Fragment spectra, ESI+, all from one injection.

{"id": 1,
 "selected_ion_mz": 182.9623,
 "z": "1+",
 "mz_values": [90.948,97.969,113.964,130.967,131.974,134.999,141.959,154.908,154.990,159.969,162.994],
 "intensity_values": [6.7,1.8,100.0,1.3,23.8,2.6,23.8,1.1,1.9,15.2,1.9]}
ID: Likely inorganic or metal-containing ion. Estimated probability 0.80. tR 0.6 min.

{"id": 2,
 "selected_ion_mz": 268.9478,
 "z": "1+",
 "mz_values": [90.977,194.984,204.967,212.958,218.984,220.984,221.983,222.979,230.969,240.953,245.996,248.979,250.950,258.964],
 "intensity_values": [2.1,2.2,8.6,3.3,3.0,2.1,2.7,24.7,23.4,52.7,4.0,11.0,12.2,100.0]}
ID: Likely inorganic or metal-containing ion. Estimated probability 0.80. tR 0.6 min.

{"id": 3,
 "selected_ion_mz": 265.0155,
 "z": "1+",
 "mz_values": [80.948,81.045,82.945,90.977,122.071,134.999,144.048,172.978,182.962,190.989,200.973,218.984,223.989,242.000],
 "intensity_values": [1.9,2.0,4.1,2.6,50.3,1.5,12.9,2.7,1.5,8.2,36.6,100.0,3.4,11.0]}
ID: Likely metal adduct ion. Estimated probability 0.66. tR 0.6 min.

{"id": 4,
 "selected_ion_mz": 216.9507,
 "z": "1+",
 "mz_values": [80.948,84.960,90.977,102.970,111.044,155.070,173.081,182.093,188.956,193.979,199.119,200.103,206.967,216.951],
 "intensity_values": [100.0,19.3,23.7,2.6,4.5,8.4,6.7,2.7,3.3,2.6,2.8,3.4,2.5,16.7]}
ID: Likely inorganic or metal-containing ion. Estimated probability 0.80. tR 0.6 min.

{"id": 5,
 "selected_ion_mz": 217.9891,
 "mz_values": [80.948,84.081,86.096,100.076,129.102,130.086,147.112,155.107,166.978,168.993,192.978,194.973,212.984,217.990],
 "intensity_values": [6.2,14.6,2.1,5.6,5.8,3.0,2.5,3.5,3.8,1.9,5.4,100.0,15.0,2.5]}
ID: Likely inorganic or metal-containing ion. This scan alone may not settle the call. Estimated probability 0.78. tR 0.6 min.

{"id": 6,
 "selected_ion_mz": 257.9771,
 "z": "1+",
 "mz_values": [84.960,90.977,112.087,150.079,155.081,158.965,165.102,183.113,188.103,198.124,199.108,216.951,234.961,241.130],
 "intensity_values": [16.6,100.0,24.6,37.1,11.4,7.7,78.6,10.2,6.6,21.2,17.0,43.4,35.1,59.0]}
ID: Likely inorganic or metal-containing ion. This scan alone may not settle the call. Estimated probability 0.78. tR 0.6 min.

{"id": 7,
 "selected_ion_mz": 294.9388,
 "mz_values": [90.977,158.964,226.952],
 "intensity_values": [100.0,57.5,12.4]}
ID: Likely inorganic or metal-containing ion. Estimated probability 0.80. tR 0.6 min.

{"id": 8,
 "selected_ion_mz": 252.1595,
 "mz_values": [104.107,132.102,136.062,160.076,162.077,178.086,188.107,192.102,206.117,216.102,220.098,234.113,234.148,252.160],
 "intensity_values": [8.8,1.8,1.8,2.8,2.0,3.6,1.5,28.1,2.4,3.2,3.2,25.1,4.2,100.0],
 "annotation": ["C5H14NO+ (loss of C9H8O2)","C6H14NO2+ (loss of C8H8O)","","","","C10H12NO2+ (loss of C4H10O)","C12H14NO+ (loss of C2H8O2)","C11H14NO2+ (loss of C3H8O)","C12H16NO2+ (loss of C2H6O)","","","","","C14H22NO3+ (precursor)"]}
ID: C14H22NO3+; most likely C14H21NO3 as [M+H]+. No structure assigned. Estimated probability 0.72. tR 0.7 min.

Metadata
Source given for the study: Ocean Environmental Samples
Instrument: Q Exactive
This injection: method: Q Exactive LC-MS
Data set: 220420 PlumesBlooms EnvMetabOrbi
Keywords: Ocean
